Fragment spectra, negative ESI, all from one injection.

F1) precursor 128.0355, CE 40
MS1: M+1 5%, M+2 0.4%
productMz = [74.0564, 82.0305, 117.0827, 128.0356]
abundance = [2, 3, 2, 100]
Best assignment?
Ion formula C5H6NO3-; adduct and structure open. Elutes at 492 s.

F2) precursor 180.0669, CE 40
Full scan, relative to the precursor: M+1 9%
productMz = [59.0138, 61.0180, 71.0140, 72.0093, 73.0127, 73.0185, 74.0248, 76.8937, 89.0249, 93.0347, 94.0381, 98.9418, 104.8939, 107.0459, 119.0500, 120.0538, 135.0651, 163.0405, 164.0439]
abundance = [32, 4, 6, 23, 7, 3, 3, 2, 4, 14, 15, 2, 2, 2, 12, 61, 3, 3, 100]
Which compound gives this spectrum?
Ion formula C9H10NO3-; adduct and structure open. Much of the strong signal is not assigned to this ion. Elutes at 497 s.

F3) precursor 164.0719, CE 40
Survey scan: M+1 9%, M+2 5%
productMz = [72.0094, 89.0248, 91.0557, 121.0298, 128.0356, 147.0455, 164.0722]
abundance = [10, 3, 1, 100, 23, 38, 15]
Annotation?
Likely Phenylalanine, NC(Cc1ccccc1)C(=O)O (C9H11NO2, [M-H]-). Estimated probability 0.70. Elutes at 491 s.
Structure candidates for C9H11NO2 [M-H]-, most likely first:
- Phenylalanine, NC(Cc1ccccc1)C(=O)O, p=0.70
- none of these, p=0.30
Annotated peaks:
- m/z 72.0094 C2H2NO2- loss of C7H8
- m/z 121.0298 C7H5O2- loss of C2H5N
- m/z 147.0455 C9H7O2- loss of NH3
- m/z 164.0722 precursor

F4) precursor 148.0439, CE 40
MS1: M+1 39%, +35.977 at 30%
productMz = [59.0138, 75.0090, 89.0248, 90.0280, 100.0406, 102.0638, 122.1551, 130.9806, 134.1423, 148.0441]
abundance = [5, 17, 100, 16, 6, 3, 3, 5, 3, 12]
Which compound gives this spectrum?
By mass alone: 100.0406 C4H6NO2-, 59.0138 C2H3O2-. No confident formula. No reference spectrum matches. Elutes at 474 s.

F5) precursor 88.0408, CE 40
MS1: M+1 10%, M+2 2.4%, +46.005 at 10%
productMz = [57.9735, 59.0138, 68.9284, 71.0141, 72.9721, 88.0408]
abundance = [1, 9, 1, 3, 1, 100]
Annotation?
[M-H]- of C3H7NO2; a weak lead is beta-Alanine, NCCC(=O)O or something close to it. Class: Carboxylic acids and derivatives. Estimated probability 0.69. Elutes at 501 s.
Structure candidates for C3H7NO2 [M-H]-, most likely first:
- beta-Alanine, NCCC(=O)O, p=0.39
- 3-aminoprop-1-ene-1,2-diol, NCC(O)=CO, p=0.04
- none of these, p=0.57
Annotated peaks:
- m/z 59.0138 C2H3O2- loss of CH3N
- m/z 71.0141 C3H3O2- loss of NH3
- m/z 88.0408 precursor

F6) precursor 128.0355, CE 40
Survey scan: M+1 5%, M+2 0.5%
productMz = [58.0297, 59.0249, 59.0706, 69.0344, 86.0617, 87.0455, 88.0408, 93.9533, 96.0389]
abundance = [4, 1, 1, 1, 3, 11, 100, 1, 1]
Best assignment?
Tentative composition C5H6NO3-. Estimated probability 0.51. Elutes at 471 s.

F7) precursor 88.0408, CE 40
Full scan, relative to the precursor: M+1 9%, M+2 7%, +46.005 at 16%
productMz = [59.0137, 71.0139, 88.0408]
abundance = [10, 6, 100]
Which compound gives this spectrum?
[M-H]- of C3H7NO2; a weak lead is Alanine, CC(N)C(=O)O or something close to it. Class: Carboxylic acids and derivatives. Estimated probability 0.52. Elutes at 489 s.
Structure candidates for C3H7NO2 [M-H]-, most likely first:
- Alanine, CC(N)C(=O)O, p=0.20
- beta-Alanine, NCCC(=O)O, p=0.06
- none of these, p=0.74
Annotated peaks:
- m/z 59.0137 C2H3O2- loss of CH3N
- m/z 71.0139 C3H3O2- loss of NH3
- m/z 88.0408 precursor

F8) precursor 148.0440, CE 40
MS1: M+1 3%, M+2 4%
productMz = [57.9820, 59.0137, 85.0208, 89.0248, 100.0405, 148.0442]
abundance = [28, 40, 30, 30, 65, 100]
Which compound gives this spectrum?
Ion C5H10NO2S-, likely [M-H]- of C5H11NO2S; structure open. Estimated probability 0.80. Elutes at 497 s.
Structure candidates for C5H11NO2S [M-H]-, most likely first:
- 1-aci-nitro-omega-(methylsulfanyl)alkane, CSCCCC=[N+]([O-])O, p=0.27
- Methionine, CSCCC(N)C(=O)O, p=0.12
- N-hydroxy-2-methyl-2-methylsulfanylpropanamide, CSC(C)(C)C(=O)NO, p=0.04
- none of these, p=0.57
Annotated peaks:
- m/z 59.0137 C2H3O2- loss of C3H7NS
- m/z 100.0405 C4H6NO2- loss of CH4S
- m/z 148.0442 precursor

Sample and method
Sample origin: Mus musculus
MS platform: Thermo Q Exactive Plus Orbitrap
Genotype: wild type
Treatment: IL-4
Dose: 20 ng/mL
Material: bone marrow-derived macrophages
Time: 16 hours
This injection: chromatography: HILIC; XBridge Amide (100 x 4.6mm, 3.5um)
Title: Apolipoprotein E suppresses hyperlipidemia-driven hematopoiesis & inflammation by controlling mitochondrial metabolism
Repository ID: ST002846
